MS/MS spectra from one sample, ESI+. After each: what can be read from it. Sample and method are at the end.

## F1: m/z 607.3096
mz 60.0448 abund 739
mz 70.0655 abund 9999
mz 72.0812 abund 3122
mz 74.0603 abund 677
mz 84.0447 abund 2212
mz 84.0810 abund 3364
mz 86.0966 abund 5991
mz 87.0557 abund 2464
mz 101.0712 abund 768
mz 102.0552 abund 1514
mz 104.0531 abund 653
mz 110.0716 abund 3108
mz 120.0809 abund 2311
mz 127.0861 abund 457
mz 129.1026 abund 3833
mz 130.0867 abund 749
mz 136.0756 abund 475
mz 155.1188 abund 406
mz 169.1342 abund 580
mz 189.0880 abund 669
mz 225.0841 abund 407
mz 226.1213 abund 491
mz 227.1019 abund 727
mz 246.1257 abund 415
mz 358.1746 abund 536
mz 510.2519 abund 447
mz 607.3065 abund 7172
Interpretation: Likely formula C28H42N6O9 ([M+H]+, ion C28H43N6O9+). This scan alone may not settle the call. Estimated probability 0.79. Retention 2.5 min.
Assigned peaks: m/z 60.0448 C2H6NO+; m/z 70.0655 C4H8N+; m/z 72.0812 C4H10N+; m/z 74.0603 C3H8NO+; m/z 84.0447 C4H6NO+; m/z 84.0810 C5H10N+; m/z 86.0966 C5H12N+; m/z 87.0557 C3H7N2O+; m/z 101.0712 C4H9N2O+; m/z 102.0552 C4H8NO2+; m/z 110.0716 C5H8N3+; m/z 120.0809 C8H10N+; m/z 127.0861 C6H11N2O+; m/z 129.1026 C6H13N2O+; m/z 130.0867 C6H12NO2+; m/z 136.0756 C8H10NO+; m/z 155.1188 C8H15N2O+; m/z 169.1342 C9H17N2O+; m/z 225.0841 C5H13N4O6+; m/z 607.3065 precursor

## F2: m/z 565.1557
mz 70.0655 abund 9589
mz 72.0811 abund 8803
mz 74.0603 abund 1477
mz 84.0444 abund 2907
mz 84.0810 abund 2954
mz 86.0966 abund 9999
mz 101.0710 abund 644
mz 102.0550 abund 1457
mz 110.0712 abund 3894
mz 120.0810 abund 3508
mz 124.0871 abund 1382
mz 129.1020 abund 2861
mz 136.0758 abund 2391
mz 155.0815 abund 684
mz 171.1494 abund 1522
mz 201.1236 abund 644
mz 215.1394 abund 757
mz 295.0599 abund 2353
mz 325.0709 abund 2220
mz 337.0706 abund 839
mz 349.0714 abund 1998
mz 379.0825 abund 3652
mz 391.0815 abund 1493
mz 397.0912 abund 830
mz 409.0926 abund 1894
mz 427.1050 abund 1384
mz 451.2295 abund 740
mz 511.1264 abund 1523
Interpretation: Neutral losses: 3 H2O to 511.1264. Low-mass fragments fit 171.1494 C9H19N2O+, 155.0815 C7H11N2O2+, 136.0758 C8H10NO+, 124.0871 C6H10N3+, 120.0810 C8H10N+, 110.0712 C5H8N3+, 102.0550 C4H8NO2+, 101.0710 C4H9N2O+, 86.0966 C5H12N+, 84.0810 C5H10N+, 84.0444 C4H6NO+, 74.0603 C3H8NO+, 72.0811 C4H10N+, 70.0655 C4H8N+. No formula scored well. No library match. Retention 2.7 min.

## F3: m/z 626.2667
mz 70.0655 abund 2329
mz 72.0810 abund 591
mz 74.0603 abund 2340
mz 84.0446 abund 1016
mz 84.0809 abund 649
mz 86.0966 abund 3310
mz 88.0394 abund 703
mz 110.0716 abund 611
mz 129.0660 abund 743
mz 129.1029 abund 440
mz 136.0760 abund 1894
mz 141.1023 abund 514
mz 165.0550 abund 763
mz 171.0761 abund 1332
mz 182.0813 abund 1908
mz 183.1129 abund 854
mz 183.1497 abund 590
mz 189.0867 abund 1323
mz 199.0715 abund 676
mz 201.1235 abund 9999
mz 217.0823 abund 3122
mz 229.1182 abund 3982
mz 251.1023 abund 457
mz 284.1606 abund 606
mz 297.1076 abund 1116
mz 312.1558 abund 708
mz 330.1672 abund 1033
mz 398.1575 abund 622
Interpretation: Tentatively CC(C)CC(NC(=O)C(N)CC(=O)O)C(=O)NC(C(=O)NC(CC(=O)O)C(=O)NC(Cc1ccc(O)cc1)C(=O)O)C(C)O or a related isomer (C27H39N5O12, [M+H]+). Likely class: Polypeptides. Estimated probability 0.52. Retention 2.5 min.
Assigned peaks: m/z 70.0655 C4H8N+; m/z 72.0810 C4H10N+; m/z 74.0603 C3H8NO+; m/z 84.0446 C4H6NO+; m/z 84.0809 C5H10N+; m/z 86.0966 C5H12N+; m/z 88.0394 C3H6NO2+; m/z 110.0716 C5H8N3+; m/z 129.0660 C5H9N2O2+; m/z 129.1029 C6H13N2O+; m/z 136.0760 C8H10NO+; m/z 141.1023 C7H13N2O+; m/z 165.0550 C9H9O3+; m/z 171.0761 C7H11N2O3+; m/z 182.0813 C9H12NO3+; m/z 183.1129 C9H15N2O2+; m/z 183.1497 C10H19N2O+; m/z 189.0867 C7H13N2O4+; m/z 199.0715 C8H11N2O4+; m/z 201.1235 C9H17N2O3+; m/z 217.0823 C8H13N2O5+; m/z 229.1182 C10H17N2O4+; m/z 251.1023 C12H15N2O4+; m/z 284.1606 C13H22N3O4+; m/z 297.1076 C13H17N2O6+; m/z 312.1558 C14H22N3O5+; m/z 330.1672 C14H24N3O6+
Chance of each structure for C27H39N5O12 [M+H]+: 0.52 CC(C)CC(NC(=O)C(N)CC(=O)O)C(=O)NC(C(=O)NC(CC(=O)O)C(=O)NC(Cc1ccc(O)cc1)C(=O)O)C(C)O; 0.48 none of these

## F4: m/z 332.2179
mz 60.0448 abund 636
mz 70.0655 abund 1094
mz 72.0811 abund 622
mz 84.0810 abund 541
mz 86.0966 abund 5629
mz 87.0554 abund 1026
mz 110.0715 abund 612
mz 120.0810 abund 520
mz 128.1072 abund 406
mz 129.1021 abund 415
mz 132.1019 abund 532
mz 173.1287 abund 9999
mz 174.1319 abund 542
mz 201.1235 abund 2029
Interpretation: Tentatively Ser-Ile-Leu, CCC(C)C(NC(=O)C(N)CO)C(=O)NC(CC(C)C)C(=O)O or a related isomer (C15H29N3O5, [M+H]+). Likely class: Carboxylic acids and derivatives. Estimated probability 0.51. Retention 2.7 min.
Assigned peaks: m/z 60.0448 C2H6NO+; m/z 70.0655 C4H8N+; m/z 72.0811 C4H10N+; m/z 84.0810 C5H10N+; m/z 86.0966 C5H12N+; m/z 87.0554 C3H7N2O+; m/z 110.0715 C5H8N3+; m/z 120.0810 C8H10N+; m/z 128.1072 C7H14NO+; m/z 129.1021 C6H13N2O+; m/z 132.1019 C6H14NO2+; m/z 173.1287 C8H17N2O2+; m/z 201.1235 C9H17N2O3+
Chance of each structure for C15H29N3O5 [M+H]+: 0.16 Ser-Ile-Ile, CCC(C)C(NC(=O)C(NC(=O)C(N)CO)C(C)CC)C(=O)O; 0.10 Ser-Ile-Leu, CCC(C)C(NC(=O)C(N)CO)C(=O)NC(CC(C)C)C(=O)O; 0.04 Ser-Leu-Leu, CC(C)CC(NC(=O)C(CC(C)C)NC(=O)C(N)CO)C(=O)O; 0.04 Ser-Leu-Ile, CCC(C)C(NC(=O)C(CC(C)C)NC(=O)C(N)CO)C(=O)O; 0.66 none of these

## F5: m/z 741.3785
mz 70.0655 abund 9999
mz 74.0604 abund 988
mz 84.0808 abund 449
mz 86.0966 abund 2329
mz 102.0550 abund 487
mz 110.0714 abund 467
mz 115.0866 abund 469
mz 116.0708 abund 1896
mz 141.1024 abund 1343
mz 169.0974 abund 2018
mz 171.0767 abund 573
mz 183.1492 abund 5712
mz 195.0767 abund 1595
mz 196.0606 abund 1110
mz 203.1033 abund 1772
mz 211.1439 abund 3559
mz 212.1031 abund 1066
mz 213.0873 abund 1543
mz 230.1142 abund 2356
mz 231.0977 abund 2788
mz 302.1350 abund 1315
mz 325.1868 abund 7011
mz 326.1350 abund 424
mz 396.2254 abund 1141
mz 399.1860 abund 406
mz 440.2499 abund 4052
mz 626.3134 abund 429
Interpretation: Likely formula C32H52N8O12 ([M+H]+, ion C32H53N8O12+). Estimated probability 0.71. Retention 2.4 min.
Assigned peaks: m/z 70.0655 C4H8N+; m/z 74.0604 C3H8NO+; m/z 84.0808 C5H10N+; m/z 86.0966 C5H12N+; m/z 102.0550 C4H8NO2+; m/z 110.0714 C5H8N3+; m/z 115.0866 C5H11N2O+; m/z 116.0708 C5H10NO2+; m/z 141.1024 C7H13N2O+; m/z 169.0974 C8H13N2O2+; m/z 171.0767 C7H11N2O3+; m/z 183.1492 C10H19N2O+; m/z 195.0767 C9H11N2O3+; m/z 196.0606 C9H10NO4+; m/z 211.1439 C11H19N2O2+; m/z 212.1031 C9H14N3O3+; m/z 213.0873 C9H13N2O4+; m/z 231.0977 C9H15N2O5+; m/z 302.1350 C12H20N3O6+; m/z 396.2254 C18H30N5O5+; m/z 626.3134 C27H44N7O10+
Chance of each structure for C32H52N8O12 [M+H]+: 0.12 CC(C)CC(NC(=O)C1CCCN1C(=O)C(C)NC(=O)C(CCC(=O)O)NC(=O)C(N)C(C)O)C(=O)NC(CC(N)=O)C(=O)N1CCCC1C(=O)O (in silico); 0.88 none of these

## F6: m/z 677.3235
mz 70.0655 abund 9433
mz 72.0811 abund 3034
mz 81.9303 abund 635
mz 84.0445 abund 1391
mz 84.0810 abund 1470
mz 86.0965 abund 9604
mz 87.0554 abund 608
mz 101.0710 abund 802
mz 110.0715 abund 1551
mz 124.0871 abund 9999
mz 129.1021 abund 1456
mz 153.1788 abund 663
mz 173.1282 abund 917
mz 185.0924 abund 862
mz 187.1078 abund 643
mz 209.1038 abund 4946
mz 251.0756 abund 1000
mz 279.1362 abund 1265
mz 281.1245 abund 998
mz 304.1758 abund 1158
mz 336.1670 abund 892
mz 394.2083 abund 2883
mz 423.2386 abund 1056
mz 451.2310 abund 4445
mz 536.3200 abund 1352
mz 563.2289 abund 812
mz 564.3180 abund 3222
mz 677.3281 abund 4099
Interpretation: Low-mass fragments fit 124.0871 C6H10N3+, 110.0715 C5H8N3+, 101.0710 C4H9N2O+, 87.0554 C3H7N2O+, 86.0965 C5H12N+, 84.0810 C5H10N+, 84.0445 C4H6NO+, 72.0811 C4H10N+, 70.0655 C4H8N+. Formula candidates: C29H49N4O14+ 0.13. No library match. Retention 2.5 min.

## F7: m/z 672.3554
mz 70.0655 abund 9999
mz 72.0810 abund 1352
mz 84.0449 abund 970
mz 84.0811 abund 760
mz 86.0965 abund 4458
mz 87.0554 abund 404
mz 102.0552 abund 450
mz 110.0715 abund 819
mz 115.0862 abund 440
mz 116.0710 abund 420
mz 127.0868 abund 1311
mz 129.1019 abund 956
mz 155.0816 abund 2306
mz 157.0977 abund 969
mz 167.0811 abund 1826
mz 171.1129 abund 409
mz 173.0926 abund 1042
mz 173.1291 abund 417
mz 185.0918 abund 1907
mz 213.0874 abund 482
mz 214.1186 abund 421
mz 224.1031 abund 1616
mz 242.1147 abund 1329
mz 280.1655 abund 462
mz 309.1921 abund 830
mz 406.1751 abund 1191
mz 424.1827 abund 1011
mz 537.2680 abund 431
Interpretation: Tentative composition C29H50N7O11+. Another ion of the same compound would help confirm this. Estimated probability 0.55. Retention 2.6 min.
Assigned peaks: m/z 70.0655 C4H8N+; m/z 72.0810 C4H10N+; m/z 84.0449 C4H6NO+; m/z 84.0811 C5H10N+; m/z 86.0965 C5H12N+; m/z 87.0554 C3H7N2O+; m/z 102.0552 C4H8NO2+; m/z 110.0715 C5H8N3+; m/z 115.0862 C5H11N2O+; m/z 116.0710 C5H10NO2+; m/z 127.0868 C6H11N2O+; m/z 129.1019 C6H13N2O+; m/z 155.0816 C7H11N2O2+; m/z 157.0977 C7H13N2O2+; m/z 167.0811 C8H11N2O2+; m/z 171.1129 C8H15N2O2+; m/z 173.0926 C7H13N2O3+; m/z 173.1291 C8H17N2O2+; m/z 185.0918 C8H13N2O3+; m/z 213.0874 C9H13N2O4+; m/z 214.1186 C9H16N3O3+; m/z 224.1031 C10H14N3O3+; m/z 280.1655 C14H22N3O3+; m/z 406.1751 C20H26N2O7+•

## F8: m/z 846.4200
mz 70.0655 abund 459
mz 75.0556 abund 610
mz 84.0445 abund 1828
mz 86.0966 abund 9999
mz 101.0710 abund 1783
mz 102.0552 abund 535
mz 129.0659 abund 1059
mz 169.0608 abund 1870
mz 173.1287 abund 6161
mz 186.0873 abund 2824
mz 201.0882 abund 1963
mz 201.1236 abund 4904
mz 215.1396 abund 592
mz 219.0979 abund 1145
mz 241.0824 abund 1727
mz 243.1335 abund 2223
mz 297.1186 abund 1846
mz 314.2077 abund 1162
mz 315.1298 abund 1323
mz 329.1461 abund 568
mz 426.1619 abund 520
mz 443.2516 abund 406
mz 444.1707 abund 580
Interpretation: Likely formula C35H59N9O15 ([M+H]+, ion C35H60N9O15+). Likely class: Carboxylic acids and derivatives. Estimated probability 0.86. Retention 2.6 min.
Assigned peaks: m/z 70.0655 C4H8N+; m/z 75.0556 C2H7N2O+; m/z 84.0445 C4H6NO+; m/z 86.0966 C5H12N+; m/z 101.0710 C4H9N2O+; m/z 102.0552 C4H8NO2+; m/z 129.0659 C5H9N2O2+; m/z 169.0608 C7H9N2O3+; m/z 173.1287 C8H17N2O2+; m/z 186.0873 C7H12N3O3+; m/z 201.1236 C9H17N2O3+; m/z 215.1396 C10H19N2O3+; m/z 219.0979 C8H15N2O5+; m/z 243.1335 C11H19N2O4+; m/z 314.2077 C15H28N3O4+

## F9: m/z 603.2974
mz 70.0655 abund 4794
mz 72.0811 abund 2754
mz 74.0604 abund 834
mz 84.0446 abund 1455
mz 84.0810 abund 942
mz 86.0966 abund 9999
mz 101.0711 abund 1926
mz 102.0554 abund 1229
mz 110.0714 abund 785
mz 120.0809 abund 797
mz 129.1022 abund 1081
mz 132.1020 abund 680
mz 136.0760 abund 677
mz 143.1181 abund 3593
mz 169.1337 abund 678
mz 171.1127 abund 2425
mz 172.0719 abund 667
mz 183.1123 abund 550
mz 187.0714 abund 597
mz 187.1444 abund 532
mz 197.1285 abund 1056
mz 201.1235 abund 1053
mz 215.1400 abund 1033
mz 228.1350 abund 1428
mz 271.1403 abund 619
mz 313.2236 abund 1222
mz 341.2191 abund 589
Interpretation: Tentative composition C25H43N6O11+. Estimated probability 0.71. Retention 2.6 min.
Assigned peaks: m/z 70.0655 C4H8N+; m/z 72.0811 C4H10N+; m/z 74.0604 C3H8NO+; m/z 84.0446 C4H6NO+; m/z 84.0810 C5H10N+; m/z 86.0966 C5H12N+; m/z 101.0711 C4H9N2O+; m/z 102.0554 C4H8NO2+; m/z 110.0714 C5H8N3+; m/z 120.0809 C8H10N+; m/z 129.1022 C6H13N2O+; m/z 132.1020 C6H14NO2+; m/z 136.0760 C8H10NO+; m/z 143.1181 C7H15N2O+; m/z 169.1337 C9H17N2O+; m/z 171.1127 C8H15N2O2+; m/z 172.0719 C6H10N3O3+; m/z 183.1123 C9H15N2O2+; m/z 187.0714 C7H11N2O4+; m/z 187.1444 C9H19N2O2+; m/z 197.1285 C10H17N2O2+; m/z 201.1235 C9H17N2O3+; m/z 215.1400 C10H19N2O3+; m/z 228.1350 C10H18N3O3+; m/z 313.2236 C15H29N4O3+; m/z 341.2191 C16H29N4O4+

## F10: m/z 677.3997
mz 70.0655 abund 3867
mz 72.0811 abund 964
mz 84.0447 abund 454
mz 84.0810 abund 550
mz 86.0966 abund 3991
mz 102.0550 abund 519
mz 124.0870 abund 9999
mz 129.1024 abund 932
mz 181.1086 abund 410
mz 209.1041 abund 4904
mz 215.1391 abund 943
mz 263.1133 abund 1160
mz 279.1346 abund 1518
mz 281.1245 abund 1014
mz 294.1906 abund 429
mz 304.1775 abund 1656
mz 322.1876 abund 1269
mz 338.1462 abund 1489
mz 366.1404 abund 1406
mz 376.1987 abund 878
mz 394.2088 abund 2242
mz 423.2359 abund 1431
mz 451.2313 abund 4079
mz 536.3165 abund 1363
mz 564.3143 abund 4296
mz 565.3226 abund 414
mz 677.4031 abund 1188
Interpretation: Low-mass fragments fit 129.1024 C6H13N2O+, 124.0870 C6H10N3+, 102.0550 C4H8NO2+, 86.0966 C5H12N+, 84.0810 C5H10N+, 72.0811 C4H10N+, 70.0655 C4H8N+. No formula scored well. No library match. Retention 2.5 min.

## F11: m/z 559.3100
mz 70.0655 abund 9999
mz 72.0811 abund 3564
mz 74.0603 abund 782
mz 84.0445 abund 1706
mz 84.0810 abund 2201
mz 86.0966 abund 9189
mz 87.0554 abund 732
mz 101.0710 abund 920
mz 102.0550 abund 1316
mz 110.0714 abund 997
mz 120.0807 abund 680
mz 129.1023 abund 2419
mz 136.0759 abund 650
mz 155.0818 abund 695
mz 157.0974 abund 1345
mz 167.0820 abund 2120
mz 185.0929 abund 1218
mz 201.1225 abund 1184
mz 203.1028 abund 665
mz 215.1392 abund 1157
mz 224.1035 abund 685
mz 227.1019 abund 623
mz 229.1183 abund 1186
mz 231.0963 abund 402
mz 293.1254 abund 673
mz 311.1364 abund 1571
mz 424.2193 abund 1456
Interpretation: Tentative composition C24H43N6O9+. Another ion of the same compound would help confirm this. Estimated probability 0.64. Retention 2.5 min.
Assigned peaks: m/z 70.0655 C4H8N+; m/z 72.0811 C4H10N+; m/z 74.0603 C3H8NO+; m/z 84.0445 C4H6NO+; m/z 84.0810 C5H10N+; m/z 86.0966 C5H12N+; m/z 87.0554 C3H7N2O+; m/z 101.0710 C4H9N2O+; m/z 102.0550 C4H8NO2+; m/z 110.0714 C5H8N3+; m/z 120.0807 C8H10N+; m/z 129.1023 C6H13N2O+; m/z 136.0759 C8H10NO+; m/z 155.0818 C7H11N2O2+; m/z 157.0974 C7H13N2O2+; m/z 167.0820 C8H11N2O2+; m/z 185.0929 C8H13N2O3+; m/z 203.1028 C8H15N2O4+; m/z 215.1392 C10H19N2O3+; m/z 224.1035 C10H14N3O3+; m/z 229.1183 C10H17N2O4+; m/z 293.1254 C13H17N4O4+; m/z 311.1364 C13H19N4O5+; m/z 424.2193 C19H30N5O6+

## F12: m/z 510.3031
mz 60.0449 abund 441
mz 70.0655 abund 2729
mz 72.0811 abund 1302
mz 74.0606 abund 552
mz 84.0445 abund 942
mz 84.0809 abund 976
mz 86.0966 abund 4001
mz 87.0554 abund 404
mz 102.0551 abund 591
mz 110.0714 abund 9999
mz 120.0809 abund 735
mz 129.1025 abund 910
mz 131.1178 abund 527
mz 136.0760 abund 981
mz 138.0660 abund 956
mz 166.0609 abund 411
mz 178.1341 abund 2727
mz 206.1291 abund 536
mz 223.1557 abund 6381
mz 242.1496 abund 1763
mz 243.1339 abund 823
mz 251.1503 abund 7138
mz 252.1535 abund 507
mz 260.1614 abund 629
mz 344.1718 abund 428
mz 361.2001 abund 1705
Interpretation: Likely formula C23H39N7O6 ([M+H]+, ion C23H40N7O6+). Estimated probability 0.76. Retention 2.4 min.
Assigned peaks: m/z 60.0449 C2H6NO+; m/z 70.0655 C4H8N+; m/z 72.0811 C4H10N+; m/z 74.0606 C3H8NO+; m/z 84.0445 C4H6NO+; m/z 84.0809 C5H10N+; m/z 86.0966 C5H12N+; m/z 87.0554 C3H7N2O+; m/z 102.0551 C4H8NO2+; m/z 110.0714 C5H8N3+; m/z 120.0809 C8H10N+; m/z 129.1025 C6H13N2O+; m/z 131.1178 C6H15N2O+; m/z 136.0760 C8H10NO+; m/z 138.0660 C6H8N3O+; m/z 166.0609 C7H8N3O2+; m/z 178.1341 C10H16N3+; m/z 206.1291 C11H16N3O+; m/z 223.1557 C11H19N4O+; m/z 242.1496 C11H20N3O3+; m/z 243.1339 C11H19N2O4+

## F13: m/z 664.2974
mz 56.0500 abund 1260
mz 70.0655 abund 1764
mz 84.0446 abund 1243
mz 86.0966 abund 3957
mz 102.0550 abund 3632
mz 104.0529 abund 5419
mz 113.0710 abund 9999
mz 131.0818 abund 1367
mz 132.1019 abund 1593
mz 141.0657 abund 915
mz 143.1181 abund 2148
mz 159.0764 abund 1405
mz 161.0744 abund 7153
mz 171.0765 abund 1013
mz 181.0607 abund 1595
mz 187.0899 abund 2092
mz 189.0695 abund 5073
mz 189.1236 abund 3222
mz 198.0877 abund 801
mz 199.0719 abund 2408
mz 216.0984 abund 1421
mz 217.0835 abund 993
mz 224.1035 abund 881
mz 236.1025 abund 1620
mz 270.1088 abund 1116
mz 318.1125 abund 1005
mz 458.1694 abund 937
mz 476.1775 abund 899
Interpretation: Likely formula C26H45N7O11S ([M+H]+, ion C26H46N7O11S+). Estimated probability 0.89. Retention 2.5 min.
Assigned peaks: m/z 56.0500 C3H6N+; m/z 70.0655 C4H8N+; m/z 84.0446 C4H6NO+; m/z 86.0966 C5H12N+; m/z 102.0550 C4H8NO2+; m/z 104.0529 C4H10NS+; m/z 113.0710 C5H9N2O+; m/z 131.0818 C5H11N2O2+; m/z 132.1019 C6H14NO2+; m/z 141.0657 C6H9N2O2+; m/z 143.1181 C7H15N2O+; m/z 159.0764 C6H11N2O3+; m/z 161.0744 C6H13N2OS+; m/z 171.0765 C7H11N2O3+; m/z 181.0607 C8H9N2O3+; m/z 187.0899 C8H15N2OS+; m/z 189.1236 C8H17N2O3+; m/z 198.0877 C8H12N3O3+; m/z 199.0719 C8H11N2O4+; m/z 216.0984 C8H14N3O4+; m/z 217.0835 C9H9N6O+; m/z 224.1035 C10H14N3O3+; m/z 236.1025 C11H14N3O3+; m/z 270.1088 C11H16N3O5+; m/z 476.1775 C13H30N7O10S+

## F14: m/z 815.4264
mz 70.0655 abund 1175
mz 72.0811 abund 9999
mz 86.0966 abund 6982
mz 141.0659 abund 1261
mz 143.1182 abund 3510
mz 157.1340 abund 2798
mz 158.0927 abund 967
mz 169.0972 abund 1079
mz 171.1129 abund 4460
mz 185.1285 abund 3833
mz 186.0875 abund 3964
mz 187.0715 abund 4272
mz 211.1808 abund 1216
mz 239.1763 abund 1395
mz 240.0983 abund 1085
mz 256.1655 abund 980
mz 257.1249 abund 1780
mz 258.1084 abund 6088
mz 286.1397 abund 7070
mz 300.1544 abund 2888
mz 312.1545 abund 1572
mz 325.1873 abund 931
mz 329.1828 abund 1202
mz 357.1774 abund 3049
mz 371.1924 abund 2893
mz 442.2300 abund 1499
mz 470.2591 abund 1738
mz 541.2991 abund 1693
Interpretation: Low-mass fragments fit 169.0972 C8H13N2O2+, 158.0927 C6H12N3O2+, 157.1340 C8H17N2O+, 143.1182 C7H15N2O+, 141.0659 C6H9N2O2+, 86.0966 C5H12N+, 72.0811 C4H10N+, 70.0655 C4H8N+. No formula scored well. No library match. Retention 2.5 min.

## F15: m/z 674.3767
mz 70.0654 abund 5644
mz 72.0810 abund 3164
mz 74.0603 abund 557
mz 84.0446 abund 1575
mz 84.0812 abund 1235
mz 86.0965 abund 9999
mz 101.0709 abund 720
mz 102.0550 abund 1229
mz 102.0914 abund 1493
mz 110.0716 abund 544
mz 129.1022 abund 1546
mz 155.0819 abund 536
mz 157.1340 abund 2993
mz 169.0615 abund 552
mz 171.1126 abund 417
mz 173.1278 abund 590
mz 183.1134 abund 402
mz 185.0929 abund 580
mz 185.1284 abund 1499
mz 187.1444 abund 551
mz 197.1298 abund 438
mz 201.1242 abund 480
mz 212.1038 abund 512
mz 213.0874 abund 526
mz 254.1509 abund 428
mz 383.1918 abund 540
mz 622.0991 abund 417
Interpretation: Low-mass fragments fit 157.1340 C8H17N2O+, 155.0819 C7H11N2O2+, 129.1022 C6H13N2O+, 110.0716 C5H8N3+, 102.0914 C5H12NO+, 102.0550 C4H8NO2+, 101.0709 C4H9N2O+, 86.0965 C5H12N+, 84.0812 C5H10N+, 84.0446 C4H6NO+, 74.0603 C3H8NO+, 72.0810 C4H10N+, 70.0654 C4H8N+. No formula scored well. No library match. Retention 2.6 min.

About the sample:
Source: Mus musculus
MS platform: Q Exactive
This injection: method: reverse phase C18, positive ESI, Q Exactive; extract: methanol-water (1:1); material: ileum
Study: ABX 3D Mouse Plates 1-16
Keywords: 3DMouse
Repository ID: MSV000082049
